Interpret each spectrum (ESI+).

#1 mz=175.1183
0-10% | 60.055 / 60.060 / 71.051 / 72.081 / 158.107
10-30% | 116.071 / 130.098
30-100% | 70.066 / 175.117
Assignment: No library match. No confident formula. Neutral losses: CH3NO to 130.098. Small ions: 116.071 C5H10NO2+, 72.081 C4H10N+. RT = 3.0 min

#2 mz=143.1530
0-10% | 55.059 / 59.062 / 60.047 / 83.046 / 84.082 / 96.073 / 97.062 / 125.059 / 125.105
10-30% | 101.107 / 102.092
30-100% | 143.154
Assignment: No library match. No confident formula. Small ions: 101.107 C5H13N2+. RT = 3.1 min

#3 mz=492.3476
0-10% | 163.112 [C11H15O+] / 175.111 [C12H15O+] / 213.092 [C14H13O2+] / 433.272 [C29H37O3+] / 475.320 [C32H43O3+]
10-30% | 269.153 [C18H21O2+]
30-100% | 325.216 [C22H29O2+] / 492.344 [precursor]
Assignment: C32H46NO3+; most likely C32H42O3 as [M+NH4]+. No structure assigned. RT = 3.3 min.
Chance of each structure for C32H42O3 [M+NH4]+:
  7% 1-[1,1-bis(4-butoxyphenyl)ethyl]-4-butoxybenzene, CCCCOc1ccc(C(C)(c2ccc(OCCCC)cc2)c2ccc(OCCCC)cc2)cc1
  5% CC(C)(C)c1ccc(O)c(Cc2cc(C(C)(C)C)cc(Cc3cc(C(C)(C)C)ccc3O)c2O)c1
  88% not listed

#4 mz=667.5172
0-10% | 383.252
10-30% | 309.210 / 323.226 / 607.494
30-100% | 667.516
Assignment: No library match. Ranked ion formulas (unconfirmed): C38H72N2O5P+, score 0.08. Neutral losses: C2H4O2 to 607.494. RT = 3.3 min

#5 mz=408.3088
0-10% | 266.171
10-30% | 167.033 [C8H7O4+] / 221.173 / 250.178 / 279.158 [C16H23O4+] / 408.313 [precursor]
30-100% | 149.023 [C8H5O3+] / 391.284 [C24H39O4+]
Assignment: C24H42NO4+; most likely C24H38O4 as [M+NH4]+. No structure assigned. Likely class: Benzene and substituted derivatives. RT = 3.4 min.
Chance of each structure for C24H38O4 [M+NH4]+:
  30% Bis(2-ethylhexyl) terephthalate, CCCCC(CC)COC(=O)c1ccc(C(=O)OCC(CC)CCCC)cc1
  9% bis(2-ethylhexyl) benzene-1,3-dicarboxylate, CCCCC(CC)COC(=O)c1cccc(C(=O)OCC(CC)CCCC)c1
  6% dioctyl benzene-1,4-dicarboxylate, CCCCCCCCOC(=O)c1ccc(C(=O)OCCCCCCCC)cc1
  4% bis(6-methylheptyl) benzene-1,3-dicarboxylate, CC(C)CCCCCOC(=O)c1cccc(C(=O)OCCCCCC(C)C)c1
  4% dioctyl benzene-1,3-dicarboxylate, CCCCCCCCOC(=O)c1cccc(C(=O)OCCCCCCCC)c1
  47% not listed

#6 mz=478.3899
30-100% | 88.113 [C5H14N+] / 478.386 [precursor]
Assignment: Best ion formula, uncertain: C29H52NO4+. Likely class: Steroids and steroid derivatives. RT = 3.4 min

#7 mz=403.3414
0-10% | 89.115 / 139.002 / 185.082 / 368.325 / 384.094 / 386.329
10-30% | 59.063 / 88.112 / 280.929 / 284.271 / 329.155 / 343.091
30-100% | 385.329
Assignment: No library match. No confident formula. Neutral losses: H2O to 385.329. Small ions: 88.112 C5H14N+. RT = 3.5 min

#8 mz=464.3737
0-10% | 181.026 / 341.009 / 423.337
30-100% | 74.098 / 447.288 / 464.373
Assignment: Best ion formula, uncertain: C28H50NO4+. This scan alone may not settle the call. Some main peaks are unassigned, so the spectrum may be mixed. RT = 3.7 min

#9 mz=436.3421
0-10% | 113.133 [C8H17+] / 167.033 [C8H7O4+] / 261.047 / 279.156 / 377.112 / 377.127 / 377.149 / 383.305 / 419.297 / 419.328 / 419.352 / 419.377 / 419.406
10-30% | 149.023 [C8H5O3+] / 391.286 [C24H39O4+]
30-100% | 436.342 [precursor]
Assignment: C26H46NO4+; most likely C26H42O4 as [M+NH4]+. No structure assigned. Likely class: Benzene and substituted derivatives. This scan alone may not settle the call. RT = 3.8 min

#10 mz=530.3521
10-30% | 140.114 / 369.255 / 470.256 / 470.293 [C25H44NO5S+] / 489.229 / 489.253 / 495.406 / 495.456 / 513.314 / 513.425 / 521.870 / 528.744
30-100% | 121.064 [C8H9O+] / 201.019 / 256.264 [C16H34NO+] / 257.272 / 413.284 / 513.348 [C28H51NO5S+•]
Assignment: Best ion formula, uncertain: C28H52NO6S+. RT = 3.8 min

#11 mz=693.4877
0-10% | 413.265 / 415.273
10-30% | 414.269 / 520.368 [C36H46N3+]
30-100% | 174.127 [C12H16N+] / 347.248 [C24H31N2+] / 693.490 [precursor]
Assignment: Best ion formula, uncertain: C48H61N4+. RT = 3.8 min

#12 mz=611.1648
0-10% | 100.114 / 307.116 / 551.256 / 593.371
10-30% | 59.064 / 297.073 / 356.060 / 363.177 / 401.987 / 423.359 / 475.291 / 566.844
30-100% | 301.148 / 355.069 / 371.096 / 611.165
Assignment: Likely siloxane background ion. This scan alone may not settle the call. RT = 4.0 min

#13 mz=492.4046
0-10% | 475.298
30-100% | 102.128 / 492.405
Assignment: Best ion formula, uncertain: C30H54NO4+. RT = 4.0 min

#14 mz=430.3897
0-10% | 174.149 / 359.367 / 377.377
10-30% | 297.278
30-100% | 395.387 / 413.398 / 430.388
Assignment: Ion formula C25H52NO4+; adduct and structure open. This scan alone may not settle the call. RT = 4.1 min

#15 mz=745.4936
0-10% | 163.111 [C11H15O+]
10-30% | 728.463 [C44H62N3O6+]
30-100% | 219.173 [C15H23O+] / 745.490 [precursor]
Assignment: Tentatively CC(C)(C)c1cc(Cn2c(=O)n(Cc3cc(C(C)(C)C)c(O)c(C(C)(C)C)c3)c(=O)n(Cc3cc(C(C)(C)C)c(O)c(C(C)(C)C)c3)c2=O)ccc1O (C44H61N3O6, [M+NH4]+). Likely class: Benzene and substituted derivatives. RT = 4.3 min.
Chance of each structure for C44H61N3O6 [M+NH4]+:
  67% CC(C)(C)c1cc(Cn2c(=O)n(Cc3cc(C(C)(C)C)c(O)c(C(C)(C)C)c3)c(=O)n(Cc3cc(C(C)(C)C)c(O)c(C(C)(C)C)c3)c2=O)ccc1O
  33% not listed

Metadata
This injection: method: QTOF positive mode; run type: pooled QC
Title: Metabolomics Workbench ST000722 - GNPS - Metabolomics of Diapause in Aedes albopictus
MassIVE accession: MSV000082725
